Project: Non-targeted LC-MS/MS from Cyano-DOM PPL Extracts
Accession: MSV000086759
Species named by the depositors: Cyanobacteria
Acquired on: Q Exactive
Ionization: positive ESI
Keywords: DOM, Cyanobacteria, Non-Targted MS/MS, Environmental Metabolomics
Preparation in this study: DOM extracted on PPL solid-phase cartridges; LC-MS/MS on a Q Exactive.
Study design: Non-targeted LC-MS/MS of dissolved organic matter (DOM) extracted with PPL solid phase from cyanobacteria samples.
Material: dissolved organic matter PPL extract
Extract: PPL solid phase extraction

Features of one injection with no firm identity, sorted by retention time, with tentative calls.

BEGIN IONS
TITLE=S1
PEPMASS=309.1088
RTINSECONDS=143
247.1083 6 C13H15N2O3+
263.1023 4 C13H15N2O4+
263.1385 5
265.1177 4 C13H17N2O4+
273.0873 16 C14H13N2O4+
273.1235 13
291.0592 5
291.0980 29 C14H15N2O5+
291.1345 19
309.1091 100 precursor
END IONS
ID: C14H17N2O6+; most likely C14H16N2O6 as [M+H]+. No structure assigned. Confidence 0.84.

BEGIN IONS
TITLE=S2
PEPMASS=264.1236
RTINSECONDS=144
141.0547 4 C7H9O3+
144.0656 47 C6H10NO3+
183.0652 3 C9H11O4+
187.0752 11 C12H11O2+
190.0710 7
201.0761 4
205.0858 5 C12H13O3+
229.0714 6
246.1124 5 C14H16NO3+
264.1236 100 precursor
END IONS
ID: C14H18NO4+; most likely C14H17NO4 as [M+H]+. No structure assigned. Confidence 0.79.

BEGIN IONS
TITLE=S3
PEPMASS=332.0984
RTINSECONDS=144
205.0495 25 C11H9O4+
233.0447 26 C12H9O5+
251.0547 46 C12H11O6+
269.0658 40 C12H13O7+
279.0504 50 C13H11O7+
279.0865 37
297.0611 100 C13H13O8+
297.0973 47
315.0714 49 C13H15O9+
315.1082 23
END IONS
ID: C13H18NO9+; most likely C13H14O9 as [M+NH4]+. No structure assigned. Confidence 0.87.

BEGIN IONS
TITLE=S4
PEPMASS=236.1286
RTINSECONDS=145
58.0653 3 C3H8N+
60.0810 5 C3H10N+
176.0697 3 C10H10NO2+
177.0543 16 C10H9O3+
190.0856 4 C11H12NO2+
192.1011 4 C11H14NO2+
208.0963 3 C11H14NO3+
218.0805 11
218.1169 4 C13H16NO2+
236.1287 100 precursor
END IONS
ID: C13H18NO3+; most likely C13H17NO3 as [M+H]+. No structure assigned. A better scan would help confirm this. Confidence 0.77.

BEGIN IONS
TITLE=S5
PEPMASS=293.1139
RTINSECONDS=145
88.0760 3 C4H10NO+
219.0656 2 C12H11O4+
231.1139 3 C13H15N2O2+
247.1105 3
249.1239 4 C13H17N2O3+
258.0730 4
275.0658 7
275.1030 18 C14H15N2O4+
276.0860 3 C14H14NO5+
293.1142 100 precursor
END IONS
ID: C14H17N2O5+; most likely C14H16N2O5 as [M+H]+. No structure assigned. Confidence 0.85.

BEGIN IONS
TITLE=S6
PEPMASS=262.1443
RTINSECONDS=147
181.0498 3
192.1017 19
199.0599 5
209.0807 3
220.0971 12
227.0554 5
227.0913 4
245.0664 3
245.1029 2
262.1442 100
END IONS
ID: Mass differences fit C3H6 to 220.0971. Candidate ion formulas, none certain: C15H20NO3+ 0.65. If C15H20NO3+: assigned ions: 220.0971 C12H14NO3+, 192.1017 C11H14NO2+.

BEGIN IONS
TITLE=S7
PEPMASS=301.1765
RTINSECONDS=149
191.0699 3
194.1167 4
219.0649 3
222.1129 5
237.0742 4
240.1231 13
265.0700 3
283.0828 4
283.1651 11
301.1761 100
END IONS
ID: Mass differences fit H2O to 283.1651. Candidate ion formulas, none certain: C14H25N2O5+ 0.81. Top candidate: [M+H]+ of C14H24N2O5. If C14H25N2O5+: peaks explained: 283.1651 C14H23N2O4+, 240.1231 C12H18NO4+, 222.1129 C12H16NO3+, 194.1167 C11H16NO2+, 191.0699 C11H11O3+.

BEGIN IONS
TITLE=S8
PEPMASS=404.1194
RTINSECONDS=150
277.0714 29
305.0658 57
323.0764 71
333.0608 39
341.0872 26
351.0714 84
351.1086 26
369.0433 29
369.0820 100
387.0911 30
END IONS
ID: Likely metal adduct ion. Confidence 0.65.

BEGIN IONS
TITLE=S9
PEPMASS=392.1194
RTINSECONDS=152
265.0707 27 C13H13O6+
275.0552 24 C14H11O6+
283.0817 22 C13H15O7+
293.0659 53 C14H13O7+
311.0766 83 C14H15O8+
321.0610 41 C15H13O8+
329.0867 30 C14H17O9+
339.0713 100 C15H15O9+
339.1086 29
357.0817 80 C15H17O10+
END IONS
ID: C15H22NO11+; most likely C15H18O11 as [M+NH4]+. No structure assigned. Confidence 0.89.

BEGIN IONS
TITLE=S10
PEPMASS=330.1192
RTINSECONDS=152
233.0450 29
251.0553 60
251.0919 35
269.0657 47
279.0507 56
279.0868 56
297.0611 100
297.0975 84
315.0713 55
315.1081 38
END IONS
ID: Composition C14H20NO8+; not identified further. A better scan would help confirm this.

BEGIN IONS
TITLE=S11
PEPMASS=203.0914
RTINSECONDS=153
83.0492 9 C5H7O+
85.0285 17 C4H5O2+
93.0702 9 C7H9+
97.0651 6 C6H9O+
103.0393 100 C4H7O3+
121.0649 82 C8H9O+
123.0806 32 C8H11O+
125.0598 7 C7H9O2+
139.0751 9 C8H11O2+
167.0702 23 C9H11O3+
END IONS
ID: Composition C9H15O5+; not identified further. A better scan would help confirm this. Confidence 0.94.

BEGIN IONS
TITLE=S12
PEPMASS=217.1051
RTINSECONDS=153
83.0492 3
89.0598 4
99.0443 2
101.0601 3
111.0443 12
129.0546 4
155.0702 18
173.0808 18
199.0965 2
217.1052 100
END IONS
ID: Tentative composition C9H14N4NaO+. This spectrum alone may not be enough to confirm it.

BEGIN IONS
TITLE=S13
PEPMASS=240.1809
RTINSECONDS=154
89.0599 8 C4H9O2+
103.0393 100 C4H7O3+
121.0497 11 C4H9O4+
165.0758 8
177.0758 16
194.0805 17
195.1228 19 C8H19O5+
222.0759 22
222.1103 5
223.0798 5
END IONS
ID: C10H26NO5+; most likely C10H22O5 as [M+NH4]+. No structure assigned. Confidence 0.78.

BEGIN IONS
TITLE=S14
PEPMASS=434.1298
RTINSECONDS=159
307.0814 40 C15H15O7+
317.0670 33 C16H13O7+
335.0768 71 C16H15O8+
353.0498 31 C15H13O10+
353.0876 75 C16H17O9+
363.0713 50 C17H15O9+
381.0430 30
381.0813 100 C17H17O10+
381.1279 33 C14H23NO11+•
399.0934 75 C17H19O11+
END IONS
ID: Tentative composition C17H24NO12+. Confidence 0.82.

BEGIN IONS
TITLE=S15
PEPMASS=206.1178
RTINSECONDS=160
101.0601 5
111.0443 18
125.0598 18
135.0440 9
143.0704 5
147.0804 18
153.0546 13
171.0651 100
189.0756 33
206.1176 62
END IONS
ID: Tentative composition C12H16NO2+. This spectrum alone may not be enough to confirm it. Much of the strong signal is not assigned to this ion.

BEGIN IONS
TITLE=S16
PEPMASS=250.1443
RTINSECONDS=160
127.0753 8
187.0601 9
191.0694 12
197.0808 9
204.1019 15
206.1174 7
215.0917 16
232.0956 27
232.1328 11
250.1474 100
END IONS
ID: Mass differences fit H2O to 232.1328, C2H6O to 204.1019, C3H9N to 191.0694.

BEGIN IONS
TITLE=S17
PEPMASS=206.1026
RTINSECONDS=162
58.0654 18
60.0810 13
111.0443 14 C6H7O2+
125.0597 14 C7H9O2+
147.0805 100
153.0544 9 C8H9O3+
171.0651 71 C8H11O4+
178.0850 12
188.1071 8
189.0757 28 C8H13O5+
END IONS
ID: C8H16NO5+; most likely C8H12O5 as [M+NH4]+. No structure assigned. Confidence 0.90.

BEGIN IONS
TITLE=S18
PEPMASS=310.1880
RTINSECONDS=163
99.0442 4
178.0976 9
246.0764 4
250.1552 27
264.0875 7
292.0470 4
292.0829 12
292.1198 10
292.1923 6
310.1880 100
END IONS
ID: Tentative composition C13H28NO7+. A better scan would help confirm this.

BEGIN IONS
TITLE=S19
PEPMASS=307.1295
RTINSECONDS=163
186.0841 5
243.0641 4 C14H11O4+
245.1286 9 C14H17N2O2+
261.1210 5
263.1398 7 C14H19N2O3+
271.1081 10 C15H15N2O3+
272.0861 7
289.0804 12
289.1179 25 C15H17N2O4+
307.1295 100 precursor
END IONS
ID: C15H19N2O5+; most likely C15H18N2O5 as [M+H]+. No structure assigned. Confidence 0.75.
Structure candidates for C15H18N2O5 [M+H]+, most likely first: COc1ccc(CCN2C(=O)NC(CCC(=O)O)C2=O)cc1 (0.13); Cn1c(C=CCO)c(CO)c2c1C(=O)C=C(NCCO)C2=O (0.04); not listed (0.83)

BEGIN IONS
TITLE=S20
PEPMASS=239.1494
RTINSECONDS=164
87.0442 1
89.0598 100 C4H9O2+ from *CCOCCO
107.0704 2
133.0858 39 C6H13O3+ from *CCOCCOCCO
151.0964 3
177.1118 4 C8H17O4+ from *CCOCCOCCOCCO
195.1224 2
239.1488 11 precursor
END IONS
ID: Likely pentaethylene glycol, OCCOCCOCCOCCOCCO (C10H22O6, [M+H]+). Likely class: Organooxygen compounds. Confidence 0.90.
Structure candidates for C10H22O6 [M+H]+, most likely first: pentaethylene glycol, OCCOCCOCCOCCOCCO (0.90); not listed (0.10)

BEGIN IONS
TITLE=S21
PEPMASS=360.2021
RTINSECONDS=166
102.0916 100 C5H12NO+
123.1168 23 C9H15+
261.0765 11
279.0871 16
297.0976 12
307.0821 20
325.0554 9
325.0928 34
343.1035 15
360.2024 54 precursor
END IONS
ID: C17H30NO7+; most likely C17H29NO7 as [M+H]+. No structure assigned. Confidence 0.87.

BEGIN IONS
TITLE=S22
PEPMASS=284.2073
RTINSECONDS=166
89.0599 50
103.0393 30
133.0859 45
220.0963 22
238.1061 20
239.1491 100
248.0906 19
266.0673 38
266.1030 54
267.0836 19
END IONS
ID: Composition C12H30NO6+; not identified further. A better scan would help confirm this.

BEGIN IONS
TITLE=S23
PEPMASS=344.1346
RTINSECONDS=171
247.0967 34 C14H15O4+
265.0710 54 C13H13O6+
265.1073 40 C14H17O5+
283.0817 42 C13H15O7+
293.0661 47
293.1022 64
311.0765 100
311.1131 99
329.0869 55
329.1240 35
END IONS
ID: C15H22NO8+; most likely C15H18O8 as [M+NH4]+. No structure assigned. A better scan would help confirm this. Confidence 0.88.

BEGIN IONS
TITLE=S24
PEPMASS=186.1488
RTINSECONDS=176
81.0699 3 C6H9+
95.0857 2 C7H11+
105.0703 3 C8H9+
123.0805 12 C8H11O+
123.1169 33 C9H15+
140.1431 8 C9H18N+
151.0753 18
168.1016 11
168.1382 26 C10H18NO+
186.1486 100 precursor
END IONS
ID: C10H20NO2+; most likely C10H19NO2 as [M+H]+. No structure assigned. Confidence 0.85.

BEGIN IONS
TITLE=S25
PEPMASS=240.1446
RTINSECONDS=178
73.0284 100 C3H5O2+
89.0598 71 C4H9O2+ from *CCOCCO
133.0859 33 C6H13O3+ from *CCOCCOCCO
177.1121 6 C8H17O4+ from *CCOCCOCCOCCO
194.0801 16
194.1163 6
195.1225 79 C8H19O5+
222.0763 31
222.1115 22
223.1175 22 C9H19O6+
END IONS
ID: Likely 2-[2-[2-(2-hydroxyethoxy)ethoxy]ethoxy]ethyl formate, O=COCCOCCOCCOCCO (C9H18O6, [M+NH4]+). Confidence 0.72.
Structure candidates for C9H18O6 [M+NH4]+, most likely first: 2-[2-[2-(2-hydroxyethoxy)ethoxy]ethoxy]ethyl formate, O=COCCOCCOCCOCCO (0.72); not listed (0.28)

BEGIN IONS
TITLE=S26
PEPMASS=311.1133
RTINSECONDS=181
103.0394 100 C4H7O3+
103.0757 16 C5H11O2+
205.0852 20 C12H13O3+
219.1013 18 C13H15O3+
229.0856 13 C14H13O3+
247.0958 24 C14H15O4+
265.1082 17 C14H17O5+
275.0937 18
293.1050 31
311.1172 30
END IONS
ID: C15H19O7+; most likely C15H18O7 as [M+H]+. No structure assigned. Confidence 0.86.

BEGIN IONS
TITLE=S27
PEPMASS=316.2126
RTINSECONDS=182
102.0917 100 C5H12NO+
123.1169 24 C9H15+
235.0964 13
253.1070 9
263.0916 16
281.0661 9
281.1020 27
299.0760 7
299.1125 18
316.2122 62 precursor
END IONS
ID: Tentative composition C16H30NO5+. A better scan would help confirm this. Confidence 0.85.

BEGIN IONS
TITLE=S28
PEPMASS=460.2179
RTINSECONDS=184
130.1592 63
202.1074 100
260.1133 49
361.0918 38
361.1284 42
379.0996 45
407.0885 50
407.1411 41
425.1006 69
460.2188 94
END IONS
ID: Fragments with one fitting formula: 130.1592 C8H20N+.

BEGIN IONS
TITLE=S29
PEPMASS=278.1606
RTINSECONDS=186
103.0393 92 C4H7O3+
123.0805 71 C8H11O+
141.0546 30 C7H9O3+
141.0909 100 C8H13O2+
183.1014 65 C10H15O3+
197.0810 33 C10H13O4+
215.0916 32 C10H15O5+
243.0868 47
243.1229 28 C12H19O5+
260.0893 28
END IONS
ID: C12H24NO6+; most likely C12H20O6 as [M+NH4]+. No structure assigned. Confidence 0.85.

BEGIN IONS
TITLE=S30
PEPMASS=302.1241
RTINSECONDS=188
193.0858 23 C11H13O3+
221.0812 55 C12H13O4+
239.0916 59 C12H15O5+
249.0761 39 C13H13O5+
249.1124 32
267.0867 100 C13H15O6+
267.1227 46
285.0972 82 C13H17O7+
285.1330 26
302.1255 20 precursor
END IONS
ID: Tentative composition C13H20NO7+. Confidence 0.67.

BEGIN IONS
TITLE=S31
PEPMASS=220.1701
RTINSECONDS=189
58.0653 11 C3H8N+
83.0856 5 C6H11+
121.1013 7 C9H13+
129.0910 10
139.1117 3
149.0962 6 C10H13O+
161.0961 100 C11H13O+
167.1066 26
185.1174 8
220.1697 71 precursor
END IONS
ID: Tentative composition C14H22NO+. Confidence 0.73.

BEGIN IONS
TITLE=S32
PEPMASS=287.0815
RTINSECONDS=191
81.0700 9 C6H9+
97.0052 15 CH6O3P+
99.0808 10 C6H11O+
111.0208 5 C2H8O3P+
135.0205 6 C4H8O3P+
177.0674 100 C7H14O3P+ from *CC1(CC)COP(C)(=O)OC1
205.0860 2
223.0966 3
251.0911 3
287.0808 23 precursor
END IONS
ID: Likely CCC1(COP(C)(=O)OC)COP(C)(=O)OC1 (C9H20O6P2, [M+H]+). Confidence 0.77.
Structure candidates for C9H20O6P2 [M+H]+, most likely first: CCC1(COP(C)(=O)OC)COP(C)(=O)OC1 (0.77); not listed (0.23)

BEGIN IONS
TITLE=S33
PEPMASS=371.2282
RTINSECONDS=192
87.0443 4
89.0599 100 C4H9O2+
133.0859 52 C6H13O3+
177.1122 15 C8H17O4+
289.1071 3
307.1185 3
335.1125 3
336.1134 3
353.1236 4
371.2282 6 precursor
END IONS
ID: [M+H]+ of C16H34O9; best candidate, uncertain: Octaethylene glycol, OCCOCCOCCOCCOCCOCCOCCOCCO. Confidence 0.64.
Structure candidates for C16H34O9 [M+H]+, most likely first: Octaethylene glycol, OCCOCCOCCOCCOCCOCCOCCOCCO (0.64); not listed (0.36)

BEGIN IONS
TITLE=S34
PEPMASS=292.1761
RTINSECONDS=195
97.0651 48 C6H9O+
111.0807 55 C7H11O+
113.0599 68 C6H9O2+
117.0548 43 C5H9O3+
169.0859 62
193.1222 64 C12H17O2+
211.1329 73 C12H19O3+
239.1280 100 C13H19O4+
257.1024 49
257.1386 70 C13H21O5+
END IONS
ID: C13H26NO6+; most likely C13H22O6 as [M+NH4]+. No structure assigned. Confidence 0.84.
